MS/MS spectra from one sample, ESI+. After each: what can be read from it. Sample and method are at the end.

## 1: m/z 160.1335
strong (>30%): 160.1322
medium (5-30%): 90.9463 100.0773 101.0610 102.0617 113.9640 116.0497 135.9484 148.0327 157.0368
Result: Precursor loses C3H9N to 101.0610. Ion formula C8H18NO2+; adduct and structure open. Retention time: 0.6 min.

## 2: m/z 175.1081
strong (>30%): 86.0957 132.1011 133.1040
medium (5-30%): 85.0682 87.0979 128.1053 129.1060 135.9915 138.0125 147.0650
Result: Precursor loses HNCO to 132.1011. Best ion formula, uncertain: C7H15N2O3+. The call may need more than this one scan. (p = 0.60). Retention time: 0.8 min.
Possible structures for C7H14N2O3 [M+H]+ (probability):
- CC(C)CC(NC(N)=O)C(=O)O: 0.23
- 2-(carbamoylamino)-3-methylpentanoic acid, CCC(C)C(NC(N)=O)C(=O)O: 0.05
- something else: 0.72

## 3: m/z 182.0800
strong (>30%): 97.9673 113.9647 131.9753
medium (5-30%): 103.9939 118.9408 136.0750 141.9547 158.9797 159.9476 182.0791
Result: Precursor loses CH2O2 to 136.0750. Best ion formula, uncertain: C9H12NO3+. This scan alone may not settle the call. Much of the strong signal is not assigned to this ion. Retention time: 0.9 min.

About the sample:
Species: Homo sapiens
Mass spectrometer: maXis
Material: feces (swab extract)
Method: RP C18 LC-MS/MS positive, maXis qTOF
Extract: 90% ethanol
Study: AMG 500 antibiotics 09222016
